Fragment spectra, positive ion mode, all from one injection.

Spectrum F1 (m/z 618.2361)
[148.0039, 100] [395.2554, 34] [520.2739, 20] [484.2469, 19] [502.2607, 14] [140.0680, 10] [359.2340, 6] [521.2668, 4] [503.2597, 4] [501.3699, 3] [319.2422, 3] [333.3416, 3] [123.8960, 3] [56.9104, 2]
[M+Na]+ of C26H45NO10S2; a weak lead is 3-Sulfocholyltaurine, CC(CCC(=O)NCCS(=O)(=O)O)C1CCC2C3C(O)CC4CC(OS(=O)(=O)O)CCC4(C)C3CC(O)C12C or something close to it. Likely class: Steroids and steroid derivatives. RT = 5.6 min.
Structure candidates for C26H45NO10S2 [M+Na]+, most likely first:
  3-Sulfocholyltaurine, CC(CCC(=O)NCCS(=O)(=O)O)C1CCC2C3C(O)CC4CC(OS(=O)(=O)O)CCC4(C)C3CC(O)C12C: 14%
  CC(CCC(=O)NCCS(=O)(=O)O)C1CCC2C3C(OS(=O)(=O)O)CC4CC(O)CCC4(C)C3CC(O)C12C: 9%
  CC(CCC(=O)NCCS(=O)(=O)O)C1CCC2C3C(OS(=O)(=O)O)C(O)C4CC(O)CCC4(C)C3CCC12C: 7%
  none of these: 70%
Peak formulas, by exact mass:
  140.0680 C5H11NNaO2+

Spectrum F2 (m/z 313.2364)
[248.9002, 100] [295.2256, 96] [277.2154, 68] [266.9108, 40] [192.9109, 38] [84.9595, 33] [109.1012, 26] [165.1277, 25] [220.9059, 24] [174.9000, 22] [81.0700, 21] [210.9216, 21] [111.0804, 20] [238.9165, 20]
Tentative composition C18H33O4+. RT = 5.6 min.
Structure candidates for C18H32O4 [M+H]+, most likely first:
  CCCCCC(=O)CCCC(=O)CCCCCCCC(=O)O (in silico): 9%
  none of these: 91%
Peak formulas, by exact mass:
  295.2256 C18H31O3+ (loss of H2O)
  277.2154 C18H29O2+ (loss of 2 H2O)
  165.1277 C11H17O+
  111.0804 C7H11O+
  109.1012 C8H13+
  81.0700 C6H9+

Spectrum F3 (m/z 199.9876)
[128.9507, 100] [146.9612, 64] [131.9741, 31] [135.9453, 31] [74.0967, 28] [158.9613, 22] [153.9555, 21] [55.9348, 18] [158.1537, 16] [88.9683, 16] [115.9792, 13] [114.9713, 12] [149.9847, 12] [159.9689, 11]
Reads as inorganic or metal-containing ion. RT = 5.6 min

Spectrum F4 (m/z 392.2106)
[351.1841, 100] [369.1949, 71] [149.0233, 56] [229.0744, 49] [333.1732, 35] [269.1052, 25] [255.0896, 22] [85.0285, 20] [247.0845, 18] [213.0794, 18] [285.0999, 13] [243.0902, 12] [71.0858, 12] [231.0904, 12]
Low-mass fragments fit 85.0285 C4H5O2+, 71.0858 C5H11+. No confident formula. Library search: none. RT = 5.6 min

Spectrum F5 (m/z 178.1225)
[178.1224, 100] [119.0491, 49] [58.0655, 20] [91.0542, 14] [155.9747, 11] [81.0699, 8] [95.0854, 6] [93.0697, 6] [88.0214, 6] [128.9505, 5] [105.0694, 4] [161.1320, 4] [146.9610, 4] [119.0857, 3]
Ion C11H16NO+, likely [M]+ of C11H16NO; structure open. RT = 5.6 min.
Structure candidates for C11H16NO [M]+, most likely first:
  (2-formylphenyl)methyl-trimethylazanium, C[N+](C)(C)Cc1ccccc1C=O: 26%
  trimethyl(phenacyl)azanium, C[N+](C)(C)CC(=O)c1ccccc1: 14%
  (3-formylphenyl)methyl-trimethylazanium, C[N+](C)(C)Cc1cccc(C=O)c1: 12%
  (4-formylphenyl)methyl-trimethylazanium, C[N+](C)(C)Cc1ccc(C=O)cc1: 10%
  none of these: 38%
Peak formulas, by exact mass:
  178.1224 C11H16NO+ (precursor)
  119.0857 C9H11+ (loss of C2H5NO)
  119.0491 C8H7O+ (loss of C3H9N)
  105.0694 C8H9+ (loss of C3H7NO)
  95.0854 C7H11+ (loss of C4H5NO)
  93.0697 C7H9+ (loss of C4H7NO)
  91.0542 C7H7+ (loss of C4H9NO)
  81.0699 C6H9+ (loss of C5H7NO)
  58.0655 C3H8N+

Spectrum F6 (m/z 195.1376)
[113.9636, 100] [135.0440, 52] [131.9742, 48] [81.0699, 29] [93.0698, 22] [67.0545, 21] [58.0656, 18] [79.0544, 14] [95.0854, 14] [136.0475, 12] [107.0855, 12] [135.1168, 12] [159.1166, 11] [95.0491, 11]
Ion formula C12H19O2+; adduct and structure open. RT = 5.6 min

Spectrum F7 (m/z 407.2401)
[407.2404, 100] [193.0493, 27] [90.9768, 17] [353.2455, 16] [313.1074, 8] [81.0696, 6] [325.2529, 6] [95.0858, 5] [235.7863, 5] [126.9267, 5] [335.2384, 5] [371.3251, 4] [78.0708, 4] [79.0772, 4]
Tentative composition C21H36NaO6+. This scan alone may not settle the call. RT = 5.6 min

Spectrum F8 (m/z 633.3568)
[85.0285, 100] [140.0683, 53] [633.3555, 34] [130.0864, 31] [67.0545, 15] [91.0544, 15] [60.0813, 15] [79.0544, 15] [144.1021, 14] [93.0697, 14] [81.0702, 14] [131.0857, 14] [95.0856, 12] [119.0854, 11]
Low-mass fragments fit 144.1021 C7H14NO2+, 131.0857 C10H11+, 130.0864 C6H12NO2+, 119.0854 C9H11+, 95.0856 C7H11+, 93.0697 C7H9+, 91.0544 C7H7+, 85.0285 C4H5O2+, 81.0702 C6H9+, 79.0544 C6H7+, 67.0545 C5H7+, 60.0813 C3H10N+. No confident formula. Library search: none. RT = 5.6 min

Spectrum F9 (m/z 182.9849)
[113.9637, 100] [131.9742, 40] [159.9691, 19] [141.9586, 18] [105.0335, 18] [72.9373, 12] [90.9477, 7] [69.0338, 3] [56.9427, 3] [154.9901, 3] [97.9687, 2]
Reads as inorganic or metal-containing ion. RT = 5.7 min

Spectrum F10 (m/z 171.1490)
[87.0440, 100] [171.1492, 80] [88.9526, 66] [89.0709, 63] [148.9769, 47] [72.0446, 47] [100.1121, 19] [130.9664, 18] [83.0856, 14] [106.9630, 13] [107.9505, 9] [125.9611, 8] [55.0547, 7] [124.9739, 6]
Ion C9H19N2O+, likely [M+H]+ of C9H18N2O; structure open. Some main peaks are unassigned, so the spectrum may be mixed. RT = 5.7 min

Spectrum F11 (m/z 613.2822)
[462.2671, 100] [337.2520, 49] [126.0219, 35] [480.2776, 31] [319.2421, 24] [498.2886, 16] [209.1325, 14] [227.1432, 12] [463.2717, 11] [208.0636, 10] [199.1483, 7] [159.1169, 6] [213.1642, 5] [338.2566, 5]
Ion formula C26H49N2O10S2+; adduct and structure open. RT = 5.7 min

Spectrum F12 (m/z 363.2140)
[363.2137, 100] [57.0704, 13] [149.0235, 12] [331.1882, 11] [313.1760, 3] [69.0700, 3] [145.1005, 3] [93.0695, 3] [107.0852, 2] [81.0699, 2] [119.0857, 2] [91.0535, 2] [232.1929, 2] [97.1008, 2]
Ion C19H32NaO5+, likely [M+Na]+ of C19H32O5; structure open. RT = 5.7 min.
Peak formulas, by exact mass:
  363.2137 C19H32NaO5+ (precursor)
  331.1882 C18H28NaO4+ (loss of CH4O)
  149.0235 C8H5O3+
  145.1005 C11H13+
  119.0857 C9H11+
  107.0852 C8H11+
  97.1008 C7H13+
  93.0695 C7H9+
  91.0535 C7H7+
  81.0699 C6H9+
  69.0700 C5H9+
  57.0704 C4H9+

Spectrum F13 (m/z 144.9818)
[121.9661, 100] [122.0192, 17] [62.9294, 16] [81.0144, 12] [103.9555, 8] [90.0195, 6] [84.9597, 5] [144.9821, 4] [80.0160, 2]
Reads as inorganic or metal-containing ion. RT = 5.7 min

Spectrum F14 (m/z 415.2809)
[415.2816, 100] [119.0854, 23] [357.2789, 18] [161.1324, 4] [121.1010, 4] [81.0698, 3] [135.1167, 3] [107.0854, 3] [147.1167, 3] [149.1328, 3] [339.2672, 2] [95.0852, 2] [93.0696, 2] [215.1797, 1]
Tentatively Deoxycholic acid, CC(CCC(=O)O)C1CCC2C3CCC4CC(O)CCC4(C)C3CC(O)C12C (C24H40O4, [M+Na]+). RT = 5.7 min.
Structure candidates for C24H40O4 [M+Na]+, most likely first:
  Deoxycholic acid, CC(CCC(=O)O)C1CCC2C3CCC4CC(O)CCC4(C)C3CC(O)C12C: 64%
  none of these: 36%
Peak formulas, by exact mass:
  415.2816 C24H40NaO4+ (precursor)
  357.2789 C24H37O2+ (loss of H3NaO2)
  215.1797 C16H23+
  161.1324 C12H17+
  149.1328 C11H17+
  147.1167 C11H15+
  135.1167 C10H15+
  121.1010 C9H13+
  119.0854 C9H11+
  107.0854 C8H11+
  95.0852 C7H11+
  93.0696 C7H9+
  81.0698 C6H9+

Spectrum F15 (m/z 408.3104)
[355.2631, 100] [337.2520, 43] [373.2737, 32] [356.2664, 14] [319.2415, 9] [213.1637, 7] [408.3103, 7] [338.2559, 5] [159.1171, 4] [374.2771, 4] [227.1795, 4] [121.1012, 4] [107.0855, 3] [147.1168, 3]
[M+NH4]+ of C24H38O4; a weak lead is 7alpha-hydroxy-3-oxo-5beta-cholan-24-oate, CC(CCC(=O)O)C1CCC2C3C(O)CC4CC(=O)CCC4(C)C3CCC12C or something close to it. Likely class: Steroids and steroid derivatives. RT = 5.8 min.
Structure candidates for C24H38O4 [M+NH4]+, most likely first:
  Apocholic acid, CC(CCC(=O)O)C1CCC2=C3CCC4CC(O)CCC4(C)C3CC(O)C21C: 30%
  7alpha-hydroxy-3-oxo-5beta-cholan-24-oate, CC(CCC(=O)O)C1CCC2C3C(O)CC4CC(=O)CCC4(C)C3CCC12C: 12%
  none of these: 58%
Peak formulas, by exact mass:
  408.3103 C24H42NO4+ (precursor)
  373.2737 C24H37O3+ (loss of H2O + NH3)
  355.2631 C24H35O2+ (loss of 2 H2O + NH3)
  337.2520 C24H33O+ (loss of H9NO3)
  319.2415 C24H31+ (loss of H11NO4)
  213.1637 C16H21+
  159.1171 C12H15+

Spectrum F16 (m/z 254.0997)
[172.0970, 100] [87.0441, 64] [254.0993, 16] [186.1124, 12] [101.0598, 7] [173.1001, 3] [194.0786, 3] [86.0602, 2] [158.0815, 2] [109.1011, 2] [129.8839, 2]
Tentatively 2-[acetyl(2-acetyloxyethyl)amino]ethyl acetate, CC(=O)OCCN(CCOC(C)=O)C(C)=O (C10H17NO5, [M+Na]+). Likely class: Carboxylic acids and derivatives. RT = 5.8 min.
Structure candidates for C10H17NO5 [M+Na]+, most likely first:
  2-[acetyl(2-acetyloxyethyl)amino]ethyl acetate, CC(=O)OCCN(CCOC(C)=O)C(C)=O: 65%
  none of these: 35%
Peak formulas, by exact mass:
  254.0993 C10H17NNaO5+ (precursor)
  186.1124 C9H16NO3+ (loss of CHNaO2)
  172.0970 C8H14NO3+ (loss of C2H3NaO2)
  101.0598 C5H9O2+
  87.0441 C4H7O2+

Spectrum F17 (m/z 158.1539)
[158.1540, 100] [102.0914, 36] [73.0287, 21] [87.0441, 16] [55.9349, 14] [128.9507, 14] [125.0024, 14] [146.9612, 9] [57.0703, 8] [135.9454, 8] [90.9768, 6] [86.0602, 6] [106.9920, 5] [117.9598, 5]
Ion C9H20NO+, likely [M+H]+ of C9H19NO; structure open. RT = 5.9 min

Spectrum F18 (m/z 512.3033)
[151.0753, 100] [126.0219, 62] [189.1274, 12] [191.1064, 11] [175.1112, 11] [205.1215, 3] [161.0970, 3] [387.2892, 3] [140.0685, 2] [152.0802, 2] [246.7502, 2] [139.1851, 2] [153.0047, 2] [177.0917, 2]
Tentative composition C27H46NO6S+. RT = 5.9 min.
Peak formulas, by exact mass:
  191.1064 C12H15O2+
  189.1274 C13H17O+
  175.1112 C12H15O+
  151.0753 C9H11O2+
  126.0219 C2H8NO3S+

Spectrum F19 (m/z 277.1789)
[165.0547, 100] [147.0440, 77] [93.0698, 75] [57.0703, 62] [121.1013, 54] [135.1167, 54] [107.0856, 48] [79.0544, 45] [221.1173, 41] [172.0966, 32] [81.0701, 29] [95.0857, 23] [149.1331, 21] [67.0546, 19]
Tentatively 3,5-Di-tert-butyl-4-hydroxycinnamic acid, (E)-, CC(C)(C)c1cc(C=CC(=O)O)cc(C(C)(C)C)c1O (C17H24O3, [M+H]+). RT = 5.9 min.
Structure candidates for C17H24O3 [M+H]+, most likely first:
  3,5-Di-tert-butyl-4-hydroxycinnamic acid, (E)-, CC(C)(C)c1cc(C=CC(=O)O)cc(C(C)(C)C)c1O: 62%
  3-(3,5-ditert-butyl-2-hydroxyphenyl)prop-2-enoic acid, CC(C)(C)c1cc(C=CC(=O)O)c(O)c(C(C)(C)C)c1: 4%
  6,8-ditert-butyl-2-hydroxy-2,3-dihydrochromen-4-one, CC(C)(C)c1cc2c(c(C(C)(C)C)c1)OC(O)CC2=O: 3%
  none of these: 31%
Peak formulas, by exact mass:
  221.1173 C13H17O3+ (loss of C4H8)
  165.0547 C9H9O3+
  149.1331 C11H17+
  147.0440 C9H7O2+
  135.1167 C10H15+
  121.1013 C9H13+
  107.0856 C8H11+
  95.0857 C7H11+
  93.0698 C7H9+
  81.0701 C6H9+
  79.0544 C6H7+
  67.0546 C5H7+
  57.0703 C4H9+

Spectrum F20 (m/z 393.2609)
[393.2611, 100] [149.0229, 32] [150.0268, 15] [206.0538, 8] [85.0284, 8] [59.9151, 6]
Tentative composition C21H38NaO5+. Another ion of the same compound would help confirm this. RT = 5.9 min

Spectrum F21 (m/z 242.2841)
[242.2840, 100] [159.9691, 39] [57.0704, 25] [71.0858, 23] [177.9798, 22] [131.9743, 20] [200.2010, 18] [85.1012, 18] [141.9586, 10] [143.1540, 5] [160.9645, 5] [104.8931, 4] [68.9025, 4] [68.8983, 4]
Ion formula C16H36N+; adduct and structure open. This scan alone may not settle the call. RT = 5.9 min

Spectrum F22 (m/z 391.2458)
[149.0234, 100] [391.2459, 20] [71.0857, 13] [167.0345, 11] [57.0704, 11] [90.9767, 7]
Tentative composition C21H36NaO5+. Another ion of the same compound would help confirm this. RT = 6.0 min.
Peak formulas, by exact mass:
  391.2459 C21H36NaO5+ (precursor)
  167.0345 C8H7O4+
  149.0234 C8H5O3+
  71.0857 C5H11+
  57.0704 C4H9+

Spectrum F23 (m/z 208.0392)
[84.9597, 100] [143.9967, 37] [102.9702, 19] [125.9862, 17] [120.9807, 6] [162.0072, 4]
Probably not a sample metabolite as such: calcium adduct ion, CaC7H10N3O2+. RT = 6.0 min

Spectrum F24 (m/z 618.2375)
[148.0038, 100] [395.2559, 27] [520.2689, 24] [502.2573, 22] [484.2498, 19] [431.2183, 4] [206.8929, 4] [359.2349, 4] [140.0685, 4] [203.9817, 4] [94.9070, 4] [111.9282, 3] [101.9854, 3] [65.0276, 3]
[M+Na]+ of C26H45NO10S2; a weak lead is 3-Sulfocholyltaurine, CC(CCC(=O)NCCS(=O)(=O)O)C1CCC2C3C(O)CC4CC(OS(=O)(=O)O)CCC4(C)C3CC(O)C12C or something close to it. Likely class: Steroids and steroid derivatives. RT = 6.0 min.
Structure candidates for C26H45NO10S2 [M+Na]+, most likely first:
  3-Sulfocholyltaurine, CC(CCC(=O)NCCS(=O)(=O)O)C1CCC2C3C(O)CC4CC(OS(=O)(=O)O)CCC4(C)C3CC(O)C12C: 14%
  CC(CCC(=O)NCCS(=O)(=O)O)C1CCC2C3C(OS(=O)(=O)O)CC4CC(O)CCC4(C)C3CC(O)C12C: 9%
  CC(CCC(=O)NCCS(=O)(=O)O)C1CCC2C3C(OS(=O)(=O)O)C(O)C4CC(O)CCC4(C)C3CCC12C: 7%
  none of these: 70%
Peak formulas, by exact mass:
  520.2689 C26H43NNaO6S+ (loss of H2O4S)
  484.2498 C22H39NNaO9+
  140.0685 C5H11NNaO2+

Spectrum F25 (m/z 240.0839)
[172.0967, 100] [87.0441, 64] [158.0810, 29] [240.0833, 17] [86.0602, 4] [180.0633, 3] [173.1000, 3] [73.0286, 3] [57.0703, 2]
Tentative composition C9H15NNaO5+. Another ion of the same compound would help confirm this. RT = 6.0 min.
Peak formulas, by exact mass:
  240.0833 C9H15NNaO5+ (precursor)
  172.0967 C8H14NO3+ (loss of CHNaO2)
  158.0810 C7H12NO3+ (loss of C2H3NaO2)
  87.0441 C4H7O2+
  86.0602 C4H8NO+

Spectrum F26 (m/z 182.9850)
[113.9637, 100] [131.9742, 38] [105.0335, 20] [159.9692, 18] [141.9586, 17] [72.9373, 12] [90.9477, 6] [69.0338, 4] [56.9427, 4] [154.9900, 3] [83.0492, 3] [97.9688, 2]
Reads as inorganic or metal-containing ion. RT = 6.0 min

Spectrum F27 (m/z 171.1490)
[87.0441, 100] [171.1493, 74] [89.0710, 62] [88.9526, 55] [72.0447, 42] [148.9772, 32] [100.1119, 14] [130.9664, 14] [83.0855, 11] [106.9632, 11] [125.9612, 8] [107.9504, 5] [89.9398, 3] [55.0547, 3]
Ion C9H19N2O+, likely [M+H]+ of C9H18N2O; structure open. Some main peaks are unassigned, so the spectrum may be mixed. RT = 6.0 min

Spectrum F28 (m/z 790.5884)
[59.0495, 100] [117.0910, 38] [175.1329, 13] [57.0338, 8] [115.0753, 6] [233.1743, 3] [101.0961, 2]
[M+NH4]+ of C39H80O14, probably CC(O)COC(C)COC(C)COC(C)COC(C)COC(C)COC(C)COC(C)COC(C)COC(C)COC(C)COC(C)COC(C)CO. Likely class: Organooxygen compounds. RT = 6.1 min.
Structure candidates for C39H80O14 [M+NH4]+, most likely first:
  CC(O)COC(C)COC(C)COC(C)COC(C)COC(C)COC(C)COC(C)COC(C)COC(C)COC(C)COC(C)COC(C)CO: 77%
  none of these: 23%
Peak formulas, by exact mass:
  175.1329 C9H19O3+
  117.0910 C6H13O2+
  115.0753 C6H11O2+
  59.0495 C3H7O+
  57.0338 C3H5O+

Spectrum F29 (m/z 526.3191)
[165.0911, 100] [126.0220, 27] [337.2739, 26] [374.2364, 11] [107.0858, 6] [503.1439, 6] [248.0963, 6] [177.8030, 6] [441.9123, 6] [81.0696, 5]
Ion C28H48NO6S+, likely [M+H]+ of C28H47NO6S; structure open. Likely class: Prenol lipids. RT = 6.1 min.
Structure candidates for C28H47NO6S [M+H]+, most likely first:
  Cc1c(C)c2c(c(C)c1O)CCC(C)(CCCC(C)CCCC(C)CCC(=O)NCCS(=O)(=O)O)O2 (in silico): 17%
  none of these: 83%
Peak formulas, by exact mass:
  374.2364 C19H36NO4S+
  337.2739 C21H37O3+
  248.0963 C10H18NO4S+
  165.0911 C10H13O2+
  126.0220 C2H8NO3S+
  107.0858 C8H11+
  81.0696 C6H9+

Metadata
Organism: Mus musculus
Instrument: Q Exactive
Preparation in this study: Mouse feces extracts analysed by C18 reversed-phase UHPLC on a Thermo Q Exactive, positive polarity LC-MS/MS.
Medium: high-fat diet
Material: feces
Data set: SEED - Fpr1
Repository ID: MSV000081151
